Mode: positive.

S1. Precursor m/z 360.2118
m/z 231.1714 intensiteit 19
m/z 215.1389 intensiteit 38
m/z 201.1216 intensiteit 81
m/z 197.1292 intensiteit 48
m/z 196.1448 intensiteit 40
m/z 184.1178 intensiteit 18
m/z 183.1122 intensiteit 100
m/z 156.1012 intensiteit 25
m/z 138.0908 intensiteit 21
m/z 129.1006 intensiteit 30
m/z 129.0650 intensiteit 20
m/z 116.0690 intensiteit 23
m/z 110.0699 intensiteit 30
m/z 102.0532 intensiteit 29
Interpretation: Tentative composition C16H30N3O6+. This scan alone may not settle the call. Retention time: 2.4 min.

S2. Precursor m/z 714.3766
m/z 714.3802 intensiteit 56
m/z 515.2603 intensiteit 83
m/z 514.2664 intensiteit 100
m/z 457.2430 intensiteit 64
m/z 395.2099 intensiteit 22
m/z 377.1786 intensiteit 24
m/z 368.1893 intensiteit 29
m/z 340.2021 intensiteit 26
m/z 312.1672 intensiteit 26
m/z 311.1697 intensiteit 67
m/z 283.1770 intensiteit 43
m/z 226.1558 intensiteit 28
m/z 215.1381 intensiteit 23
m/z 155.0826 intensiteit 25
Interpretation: C30H52N9O11+; most likely C30H51N9O11 as [M+H]+. No structure assigned. This scan alone may not settle the call. Retention time: 2.9 min.
Peak assignments: 215.1381 = C10H19N2O3+; 340.2021 = C20H26N3O2+; 714.3802 = C30H52N9O11+ (precursor)

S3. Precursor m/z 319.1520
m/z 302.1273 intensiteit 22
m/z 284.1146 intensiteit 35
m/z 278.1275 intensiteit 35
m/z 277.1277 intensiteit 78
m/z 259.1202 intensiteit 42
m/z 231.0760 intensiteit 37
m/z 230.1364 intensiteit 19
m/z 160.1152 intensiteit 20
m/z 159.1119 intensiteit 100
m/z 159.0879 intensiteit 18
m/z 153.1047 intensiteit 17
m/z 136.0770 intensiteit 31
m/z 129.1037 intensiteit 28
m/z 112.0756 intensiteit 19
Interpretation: Tentative composition C14H19N6O3+. This scan alone may not settle the call. Retention time: 2.3 min.
Peak assignments: 112.0756 = C6H10NO+; 159.0879 = C5H11N4O2+ (C9H8N2O lost); 159.1119 = C7H15N2O2+ (C7H4N4O lost); 231.0760 = C12H11N2O3+ (C2H8N4 lost); 277.1277 = C13H17N4O3+ (CH2N2 lost); 284.1146 = C14H14N5O2+ (H2O + NH3 lost)

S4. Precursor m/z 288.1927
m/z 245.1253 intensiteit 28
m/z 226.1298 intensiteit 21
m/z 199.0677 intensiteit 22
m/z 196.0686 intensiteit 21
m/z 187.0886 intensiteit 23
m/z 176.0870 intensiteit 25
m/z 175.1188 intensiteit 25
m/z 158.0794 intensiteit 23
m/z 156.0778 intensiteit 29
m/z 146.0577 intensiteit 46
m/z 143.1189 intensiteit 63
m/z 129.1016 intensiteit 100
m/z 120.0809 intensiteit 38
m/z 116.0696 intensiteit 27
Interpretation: Tentative composition C13H26N3O4+. This scan alone may not settle the call. Retention time: 2.5 min.

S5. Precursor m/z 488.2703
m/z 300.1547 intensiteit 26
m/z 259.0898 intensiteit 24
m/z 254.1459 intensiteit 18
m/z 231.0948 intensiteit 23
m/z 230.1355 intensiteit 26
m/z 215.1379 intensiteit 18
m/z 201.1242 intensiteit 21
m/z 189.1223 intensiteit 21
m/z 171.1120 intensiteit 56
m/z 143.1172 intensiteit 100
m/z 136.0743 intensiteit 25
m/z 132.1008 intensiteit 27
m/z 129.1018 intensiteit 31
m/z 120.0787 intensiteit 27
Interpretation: C21H38N5O8+; most likely C21H37N5O8 as [M+H]+. No structure assigned. This scan alone may not settle the call. Retention time: 3.0 min.
Peak assignments: 129.1018 = C6H13N2O+; 132.1008 = C6H14NO2+; 136.0743 = C6H8N4+•; 143.1172 = C7H15N2O+; 171.1120 = C8H15N2O2+; 189.1223 = C8H17N2O3+; 215.1379 = C10H19N2O3+; 231.0948 = C7H13N5O4+•; 254.1459 = C7H20N5O5+; 259.0898 = C8H13N5O5+•; 300.1547 = C13H22N3O5+ (C8H16N2O3 lost)

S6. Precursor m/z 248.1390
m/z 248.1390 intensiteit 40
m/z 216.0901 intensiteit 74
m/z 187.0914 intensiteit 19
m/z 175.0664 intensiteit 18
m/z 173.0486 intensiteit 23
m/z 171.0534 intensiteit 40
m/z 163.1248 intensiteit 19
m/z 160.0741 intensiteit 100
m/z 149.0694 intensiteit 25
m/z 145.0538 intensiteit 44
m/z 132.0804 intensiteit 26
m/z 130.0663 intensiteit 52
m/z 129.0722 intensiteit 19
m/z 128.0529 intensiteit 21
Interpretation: By mass alone: 132.0804 C9H10N+. Retention time: 2.6 min.

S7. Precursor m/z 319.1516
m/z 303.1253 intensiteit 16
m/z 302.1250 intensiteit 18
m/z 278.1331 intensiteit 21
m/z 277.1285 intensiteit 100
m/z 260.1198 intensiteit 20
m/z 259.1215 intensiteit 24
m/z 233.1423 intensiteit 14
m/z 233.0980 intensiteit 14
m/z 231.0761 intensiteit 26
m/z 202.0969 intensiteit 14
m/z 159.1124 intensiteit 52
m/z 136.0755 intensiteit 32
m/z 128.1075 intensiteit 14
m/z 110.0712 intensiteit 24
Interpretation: Tentative composition C14H19N6O3+. This scan alone may not settle the call. Retention time: 2.3 min.
Peak assignments: 110.0712 = C5H8N3+; 128.1075 = C7H14NO+ (C7H5N5O2 lost); 136.0755 = C8H10NO+ (C6H9N5O2 lost); 159.1124 = C7H15N2O2+ (C7H4N4O lost); 202.0969 = C11H12N3O+ (C3H7N3O2 lost); 231.0761 = C12H11N2O3+ (C2H8N4 lost); 277.1285 = C13H17N4O3+ (CH2N2 lost); 302.1250 = C14H16N5O3+ (NH3 lost)

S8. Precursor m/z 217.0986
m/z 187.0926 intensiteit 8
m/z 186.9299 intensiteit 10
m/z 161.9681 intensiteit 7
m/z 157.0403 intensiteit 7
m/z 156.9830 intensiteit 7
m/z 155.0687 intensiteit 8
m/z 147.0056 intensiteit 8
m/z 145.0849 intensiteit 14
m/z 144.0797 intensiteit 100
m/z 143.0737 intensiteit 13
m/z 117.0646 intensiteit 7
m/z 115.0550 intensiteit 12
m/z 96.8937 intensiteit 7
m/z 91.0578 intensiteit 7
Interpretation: No annotation. Retention time: 1.8 min.

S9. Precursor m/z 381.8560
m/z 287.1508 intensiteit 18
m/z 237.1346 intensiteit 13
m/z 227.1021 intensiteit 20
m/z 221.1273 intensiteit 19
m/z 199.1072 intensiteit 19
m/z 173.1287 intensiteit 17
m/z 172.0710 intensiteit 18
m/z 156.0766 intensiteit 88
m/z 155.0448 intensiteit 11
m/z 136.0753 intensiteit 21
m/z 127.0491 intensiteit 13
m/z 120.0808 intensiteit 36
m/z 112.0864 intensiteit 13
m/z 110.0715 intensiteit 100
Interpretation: By mass alone: 172.0710 C6H10N3O3+, 155.0448 C6H7N2O3+, 127.0491 C5H7N2O2+, 120.0808 C8H10N+, 112.0864 C5H10N3+. Retention time: 2.8 min.

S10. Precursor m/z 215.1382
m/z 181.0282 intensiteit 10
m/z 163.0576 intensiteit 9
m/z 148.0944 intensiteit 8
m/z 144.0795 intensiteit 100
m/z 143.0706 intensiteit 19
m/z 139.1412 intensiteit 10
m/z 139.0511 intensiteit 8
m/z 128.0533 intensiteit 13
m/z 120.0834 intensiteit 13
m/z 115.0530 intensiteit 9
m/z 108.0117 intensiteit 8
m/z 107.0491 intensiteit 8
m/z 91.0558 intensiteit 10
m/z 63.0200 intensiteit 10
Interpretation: Tentative composition C10H19N2O3+. This scan alone may not settle the call. Retention time: 1.9 min.
Peak assignments: 107.0491 = C7H7O+ (C3H12N2O2 lost); 115.0530 = C9H7+ (CH12N2O3 lost); 143.0706 = C7H11O3+ (C3H8N2 lost); 144.0795 = C10H10N+ (H9NO3 lost)

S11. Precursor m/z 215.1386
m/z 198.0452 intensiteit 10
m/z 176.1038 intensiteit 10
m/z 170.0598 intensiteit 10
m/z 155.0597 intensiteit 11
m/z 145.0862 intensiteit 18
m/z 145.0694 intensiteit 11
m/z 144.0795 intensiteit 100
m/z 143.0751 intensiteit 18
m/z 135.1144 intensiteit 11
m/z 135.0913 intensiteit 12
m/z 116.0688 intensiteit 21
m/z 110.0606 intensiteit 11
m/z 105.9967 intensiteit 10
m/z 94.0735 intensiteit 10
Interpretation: Tentative composition C10H19N2O3+. Retention time: 1.9 min.
Peak assignments: 110.0606 = C6H8NO+ (C4H11NO2 lost); 135.0913 = C8H11N2+ (C2H8O3 lost); 144.0795 = C10H10N+ (H9NO3 lost); 145.0862 = C7H13O3+ (C3H6N2 lost)

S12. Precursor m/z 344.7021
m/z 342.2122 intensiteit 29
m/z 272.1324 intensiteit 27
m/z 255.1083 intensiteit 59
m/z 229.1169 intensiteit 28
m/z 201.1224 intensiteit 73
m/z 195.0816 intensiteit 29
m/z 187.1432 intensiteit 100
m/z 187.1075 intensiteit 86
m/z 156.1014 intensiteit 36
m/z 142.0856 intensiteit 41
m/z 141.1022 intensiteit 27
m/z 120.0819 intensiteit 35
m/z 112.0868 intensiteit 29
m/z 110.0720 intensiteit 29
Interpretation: By mass alone: 141.1022 C7H13N2O+. Retention time: 2.7 min.

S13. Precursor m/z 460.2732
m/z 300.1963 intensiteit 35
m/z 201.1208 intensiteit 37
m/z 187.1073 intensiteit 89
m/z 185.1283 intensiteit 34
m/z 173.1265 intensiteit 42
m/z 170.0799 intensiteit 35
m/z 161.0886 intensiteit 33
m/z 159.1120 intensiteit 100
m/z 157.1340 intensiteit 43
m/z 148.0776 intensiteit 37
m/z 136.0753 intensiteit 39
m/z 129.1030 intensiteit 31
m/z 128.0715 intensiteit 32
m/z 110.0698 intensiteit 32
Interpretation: Tentative composition C20H38N5O7+. This scan alone may not settle the call. Retention time: 2.6 min.
Peak assignments: 136.0753 = C8H10NO+; 157.1340 = C8H17N2O+; 159.1120 = C7H15N2O2+; 170.0799 = C8H12NO3+; 185.1283 = C9H17N2O2+; 187.1073 = C8H15N2O3+

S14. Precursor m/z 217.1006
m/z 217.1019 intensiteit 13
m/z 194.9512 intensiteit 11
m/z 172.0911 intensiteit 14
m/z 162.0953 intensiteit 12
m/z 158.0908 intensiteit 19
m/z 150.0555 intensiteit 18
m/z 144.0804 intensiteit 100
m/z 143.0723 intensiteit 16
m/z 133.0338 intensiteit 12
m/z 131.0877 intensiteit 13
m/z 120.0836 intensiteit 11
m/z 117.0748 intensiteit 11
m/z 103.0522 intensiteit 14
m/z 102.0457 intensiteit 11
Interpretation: Unassigned. Retention time: 1.8 min.

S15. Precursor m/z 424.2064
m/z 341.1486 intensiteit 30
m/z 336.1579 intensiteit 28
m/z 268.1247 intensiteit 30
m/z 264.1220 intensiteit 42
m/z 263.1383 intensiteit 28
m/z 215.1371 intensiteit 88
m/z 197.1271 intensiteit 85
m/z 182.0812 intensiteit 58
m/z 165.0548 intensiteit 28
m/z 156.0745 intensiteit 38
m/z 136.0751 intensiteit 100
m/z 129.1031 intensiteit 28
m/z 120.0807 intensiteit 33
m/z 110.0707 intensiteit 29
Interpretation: [M+H]+ of C20H29N3O7; a weak lead is Glu-Leu-Tyr, CC(C)CC(NC(=O)C(N)CCC(=O)O)C(=O)NC(Cc1ccc(O)cc1)C(=O)O or something close to it. Retention time: 2.8 min.
Chance of each structure for C20H29N3O7 [M+H]+: Glu-Leu-Tyr, CC(C)CC(NC(=O)C(N)CCC(=O)O)C(=O)NC(Cc1ccc(O)cc1)C(=O)O, p=0.31; Leu-Glu-Tyr, CC(C)CC(N)C(=O)NC(CCC(=O)O)C(=O)NC(Cc1ccc(O)cc1)C(=O)O, p=0.12; Ile-Glu-Tyr, CCC(C)C(N)C(=O)NC(CCC(=O)O)C(=O)NC(Cc1ccc(O)cc1)C(=O)O, p=0.06; Glu-Ile-Tyr, CCC(C)C(NC(=O)C(N)CCC(=O)O)C(=O)NC(Cc1ccc(O)cc1)C(=O)O, p=0.05; none of these, p=0.46
Peak assignments: 110.0707 = C5H8N3+; 120.0807 = C8H10N+; 136.0751 = C8H10NO+; 165.0548 = C9H9O3+; 182.0812 = C9H12NO3+; 197.1271 = C10H17N2O2+; 263.1383 = C14H19N2O3+ (C6H11NO4 lost); 264.1220 = C14H18NO4+ (C6H12N2O3 lost); 341.1486 = C19H21N2O4+ (CH9NO3 lost)

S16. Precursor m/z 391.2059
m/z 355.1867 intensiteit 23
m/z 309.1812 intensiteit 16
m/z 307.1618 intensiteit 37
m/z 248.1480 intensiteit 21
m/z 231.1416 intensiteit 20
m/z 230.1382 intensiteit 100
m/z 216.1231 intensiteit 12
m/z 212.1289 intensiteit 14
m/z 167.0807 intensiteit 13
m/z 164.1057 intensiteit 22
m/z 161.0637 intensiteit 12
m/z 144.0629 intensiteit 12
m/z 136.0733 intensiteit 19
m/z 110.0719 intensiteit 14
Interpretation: C17H31N2O8+; most likely C17H30N2O8 as [M+H]+. No structure assigned. This scan alone may not settle the call. Retention time: 1.7 min.
Chance of each structure for C17H30N2O8 [M+H]+: CC(C)CC(NCC(=O)C(O)C(O)C(O)CO)C(=O)N1CCCC1C(=O)O (in silico), p=0.14; none of these, p=0.86
Peak assignments: 164.1057 = C10H14NO+; 167.0807 = C8H11N2O2+; 216.1231 = C10H18NO4+ (C7H13NO4 lost); 230.1382 = C11H20NO4+ (C6H11NO4 lost); 248.1480 = C11H22NO5+ (C6H9NO3 lost); 309.1812 = C16H25N2O4+ (CH6O4 lost); 355.1867 = C17H27N2O6+ (2 H2O lost)

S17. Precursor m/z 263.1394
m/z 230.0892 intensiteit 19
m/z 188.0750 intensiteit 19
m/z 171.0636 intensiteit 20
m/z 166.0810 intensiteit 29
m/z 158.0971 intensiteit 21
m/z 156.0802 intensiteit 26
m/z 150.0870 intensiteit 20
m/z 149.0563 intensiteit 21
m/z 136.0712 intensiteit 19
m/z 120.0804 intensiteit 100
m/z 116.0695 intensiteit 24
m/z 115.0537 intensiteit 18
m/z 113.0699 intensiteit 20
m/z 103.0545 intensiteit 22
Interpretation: Tentative composition C14H19N2O3+. Retention time: 2.2 min.

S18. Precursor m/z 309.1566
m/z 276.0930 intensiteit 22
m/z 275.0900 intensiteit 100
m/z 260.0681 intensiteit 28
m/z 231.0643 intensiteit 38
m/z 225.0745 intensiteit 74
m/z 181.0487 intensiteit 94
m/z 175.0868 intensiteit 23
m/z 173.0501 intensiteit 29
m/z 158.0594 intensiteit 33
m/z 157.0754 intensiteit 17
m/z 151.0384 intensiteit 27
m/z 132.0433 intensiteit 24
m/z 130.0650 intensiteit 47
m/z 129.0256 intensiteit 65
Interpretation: By mass alone: 157.0754 C10H9N2+, 130.0650 C9H8N+. Retention time: 2.4 min.

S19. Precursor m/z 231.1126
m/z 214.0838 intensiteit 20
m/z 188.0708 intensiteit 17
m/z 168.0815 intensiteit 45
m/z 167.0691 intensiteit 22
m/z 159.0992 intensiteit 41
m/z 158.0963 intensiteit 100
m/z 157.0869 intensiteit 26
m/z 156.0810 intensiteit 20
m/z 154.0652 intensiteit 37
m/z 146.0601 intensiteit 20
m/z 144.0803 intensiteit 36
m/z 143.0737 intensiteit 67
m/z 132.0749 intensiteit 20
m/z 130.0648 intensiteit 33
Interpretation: Ion formula C13H15N2O2+; adduct and structure open. Retention time: 2.2 min.

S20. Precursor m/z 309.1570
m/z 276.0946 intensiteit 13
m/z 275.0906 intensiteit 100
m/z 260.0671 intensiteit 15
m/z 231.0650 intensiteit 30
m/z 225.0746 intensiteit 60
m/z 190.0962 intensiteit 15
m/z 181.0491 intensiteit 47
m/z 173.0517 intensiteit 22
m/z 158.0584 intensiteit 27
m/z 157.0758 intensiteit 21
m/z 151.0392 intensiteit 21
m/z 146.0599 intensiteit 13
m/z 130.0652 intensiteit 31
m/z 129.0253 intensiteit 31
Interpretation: By mass alone: 157.0758 C10H9N2+, 130.0652 C9H8N+. Retention time: 2.4 min.

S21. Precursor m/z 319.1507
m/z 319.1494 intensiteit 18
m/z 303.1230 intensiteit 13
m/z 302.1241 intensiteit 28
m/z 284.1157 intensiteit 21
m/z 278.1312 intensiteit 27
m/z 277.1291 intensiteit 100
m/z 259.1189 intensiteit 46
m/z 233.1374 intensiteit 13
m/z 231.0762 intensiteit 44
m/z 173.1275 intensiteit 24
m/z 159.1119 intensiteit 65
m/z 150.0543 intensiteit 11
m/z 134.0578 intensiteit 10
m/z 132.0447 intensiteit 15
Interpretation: Tentative composition C14H19N6O3+. Retention time: 2.5 min.
Peak assignments: 132.0447 = C8H6NO+ (C6H13N5O2 lost); 150.0543 = C8H8NO2+ (C6H11N5O lost); 159.1119 = C7H15N2O2+ (C7H4N4O lost); 231.0762 = C12H11N2O3+ (C2H8N4 lost); 259.1189 = C13H15N4O2+ (CH4N2O lost); 277.1291 = C13H17N4O3+ (CH2N2 lost); 302.1241 = C14H16N5O3+ (NH3 lost); 319.1494 = C14H19N6O3+ (precursor)

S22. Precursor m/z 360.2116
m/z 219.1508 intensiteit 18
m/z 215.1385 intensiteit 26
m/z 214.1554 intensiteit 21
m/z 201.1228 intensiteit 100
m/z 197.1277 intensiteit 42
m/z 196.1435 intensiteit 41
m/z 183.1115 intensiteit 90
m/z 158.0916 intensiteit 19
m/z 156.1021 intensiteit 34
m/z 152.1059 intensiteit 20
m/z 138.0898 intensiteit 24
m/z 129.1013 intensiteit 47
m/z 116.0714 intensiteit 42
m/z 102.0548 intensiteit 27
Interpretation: Tentative composition C16H30N3O6+. This scan alone may not settle the call. Retention time: 2.4 min.
Chance of each structure for C16H29N3O6 [M+H]+: Leu-Glu-Val, CC(C)CC(N)C(=O)NC(CCC(=O)O)C(=O)NC(C(=O)O)C(C)C, p=0.10; Val-Glu-Ile, CCC(C)C(NC(=O)C(CCC(=O)O)NC(=O)C(N)C(C)C)C(=O)O, p=0.06; Glu-Val-Leu, CC(C)CC(NC(=O)C(NC(=O)C(N)CCC(=O)O)C(C)C)C(=O)O, p=0.05; Ile-Glu-Val, CCC(C)C(N)C(=O)NC(CCC(=O)O)C(=O)NC(C(=O)O)C(C)C, p=0.05; none of these, p=0.74
Peak assignments: 102.0548 = C4H8NO2+; 129.1013 = C6H13N2O+; 152.1059 = C9H14NO+; 156.1021 = C8H14NO2+; 158.0916 = C6H12N3O2+; 183.1115 = C9H15N2O2+ (C7H15NO4 lost); 196.1435 = C10H18N3O+ (C6H12O5 lost); 197.1277 = C10H17N2O2+ (C6H13NO4 lost); 201.1228 = C9H17N2O3+ (C7H13NO3 lost); 214.1554 = C10H20N3O2+ (C6H10O4 lost); 215.1385 = C10H19N2O3+ (C6H11NO3 lost)

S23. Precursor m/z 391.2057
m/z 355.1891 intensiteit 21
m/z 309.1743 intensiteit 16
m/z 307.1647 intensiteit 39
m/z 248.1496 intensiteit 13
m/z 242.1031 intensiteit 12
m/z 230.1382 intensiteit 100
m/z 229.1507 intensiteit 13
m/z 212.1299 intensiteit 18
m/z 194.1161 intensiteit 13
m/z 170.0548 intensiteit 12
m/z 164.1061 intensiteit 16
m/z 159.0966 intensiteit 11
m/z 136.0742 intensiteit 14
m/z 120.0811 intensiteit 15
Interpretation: C17H31N2O8+; most likely C17H30N2O8 as [M+H]+. No structure assigned. Class: Carboxylic acids and derivatives. This scan alone may not settle the call. Retention time: 1.7 min.
Chance of each structure for C17H30N2O8 [M+H]+: CC(C)CC(NCC(=O)C(O)C(O)C(O)CO)C(=O)N1CCCC1C(=O)O (in silico), p=0.14; none of these, p=0.86
Peak assignments: 120.0811 = C8H10N+; 164.1061 = C10H14NO+; 194.1161 = C11H16NO2+ (C6H15NO6 lost); 212.1299 = C14H16N2+•; 230.1382 = C11H20NO4+ (C6H11NO4 lost); 242.1031 = C14H14N2O2+•; 248.1496 = C11H22NO5+ (C6H9NO3 lost); 307.1647 = C16H23N2O4+ (CH8O4 lost)

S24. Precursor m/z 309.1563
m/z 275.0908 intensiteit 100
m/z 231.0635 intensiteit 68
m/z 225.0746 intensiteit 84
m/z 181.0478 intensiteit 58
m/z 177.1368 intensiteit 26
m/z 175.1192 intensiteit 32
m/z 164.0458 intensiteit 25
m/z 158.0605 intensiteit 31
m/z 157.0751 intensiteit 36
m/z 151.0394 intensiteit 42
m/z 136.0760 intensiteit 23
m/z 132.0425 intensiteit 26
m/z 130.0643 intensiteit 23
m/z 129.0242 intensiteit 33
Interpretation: By mass alone: 157.0751 C10H9N2+, 136.0760 C8H10NO+, 130.0643 C9H8N+. Retention time: 2.3 min.

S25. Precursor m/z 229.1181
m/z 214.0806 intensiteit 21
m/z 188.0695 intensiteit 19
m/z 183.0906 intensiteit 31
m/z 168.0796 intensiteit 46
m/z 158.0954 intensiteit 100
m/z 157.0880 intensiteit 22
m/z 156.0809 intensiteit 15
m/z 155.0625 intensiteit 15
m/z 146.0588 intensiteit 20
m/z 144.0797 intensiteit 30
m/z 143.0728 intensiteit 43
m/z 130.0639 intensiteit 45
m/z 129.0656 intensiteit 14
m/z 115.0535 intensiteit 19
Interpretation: By mass alone: 158.0954 C11H12N+, 129.0656 C5H9N2O2+. Retention time: 2.8 min.

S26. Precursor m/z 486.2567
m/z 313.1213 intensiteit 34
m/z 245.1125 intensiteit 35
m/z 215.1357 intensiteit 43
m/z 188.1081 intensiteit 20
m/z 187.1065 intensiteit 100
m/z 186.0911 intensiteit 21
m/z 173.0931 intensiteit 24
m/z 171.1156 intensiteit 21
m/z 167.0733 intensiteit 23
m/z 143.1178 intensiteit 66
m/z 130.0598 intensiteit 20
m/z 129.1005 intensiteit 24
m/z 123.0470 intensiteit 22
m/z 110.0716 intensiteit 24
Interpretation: By mass alone: 171.1156 C13H15+, 143.1178 C7H15N2O+. Retention time: 1.8 min.

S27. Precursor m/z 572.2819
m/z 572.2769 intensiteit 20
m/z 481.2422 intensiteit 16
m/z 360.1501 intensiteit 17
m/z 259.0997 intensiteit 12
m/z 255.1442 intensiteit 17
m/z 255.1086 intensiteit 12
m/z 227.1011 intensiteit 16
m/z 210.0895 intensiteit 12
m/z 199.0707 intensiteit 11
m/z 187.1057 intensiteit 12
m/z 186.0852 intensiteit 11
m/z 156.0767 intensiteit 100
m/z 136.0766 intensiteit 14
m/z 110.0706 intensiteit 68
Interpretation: By mass alone: 110.0706 C5H8N3+. Retention time: 2.8 min.

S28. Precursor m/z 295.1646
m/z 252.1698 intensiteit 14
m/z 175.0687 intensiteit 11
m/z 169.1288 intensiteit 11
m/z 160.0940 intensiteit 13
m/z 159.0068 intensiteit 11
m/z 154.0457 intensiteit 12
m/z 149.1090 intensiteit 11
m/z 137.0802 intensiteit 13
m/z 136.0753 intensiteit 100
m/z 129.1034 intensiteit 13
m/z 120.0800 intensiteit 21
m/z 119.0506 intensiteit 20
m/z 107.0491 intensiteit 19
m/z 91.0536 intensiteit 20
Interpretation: [M+H]+ of C15H22N2O4; a weak lead is H-Leu-Tyr-OH, CC(C)CC(N)C(=O)NC(Cc1ccc(O)cc1)C(=O)O or something close to it. Class: Carboxylic acids and derivatives. Retention time: 1.7 min.
Peak assignments: 91.0536 = C7H7+; 107.0491 = C7H7O+ (C8H16N2O3 lost); 120.0800 = C8H10N+ (C7H13NO4 lost); 136.0753 = C8H10NO+ (C7H13NO3 lost)

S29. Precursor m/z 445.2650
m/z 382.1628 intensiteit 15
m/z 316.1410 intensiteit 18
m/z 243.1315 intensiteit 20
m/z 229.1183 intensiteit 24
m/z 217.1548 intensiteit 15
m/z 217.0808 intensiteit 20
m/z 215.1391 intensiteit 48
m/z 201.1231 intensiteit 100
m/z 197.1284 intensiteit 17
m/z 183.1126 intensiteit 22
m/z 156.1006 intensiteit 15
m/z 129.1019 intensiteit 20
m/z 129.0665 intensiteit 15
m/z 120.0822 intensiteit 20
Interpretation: Tentative composition C20H37N4O7+. Retention time: 2.8 min.
Peak assignments: 129.1019 = C6H13N2O+; 156.1006 = C8H14NO2+; 183.1126 = C9H15N2O2+; 197.1284 = C10H17N2O2+; 201.1231 = C9H17N2O3+; 215.1391 = C10H19N2O3+; 217.0808 = C8H13N2O5+; 217.1548 = C10H21N2O3+; 229.1183 = C10H17N2O4+; 316.1410 = C17H20N2O4+•

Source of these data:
The study covers: Homo sapiens, Rattus norvegicus
MS platform: maXis
Preparation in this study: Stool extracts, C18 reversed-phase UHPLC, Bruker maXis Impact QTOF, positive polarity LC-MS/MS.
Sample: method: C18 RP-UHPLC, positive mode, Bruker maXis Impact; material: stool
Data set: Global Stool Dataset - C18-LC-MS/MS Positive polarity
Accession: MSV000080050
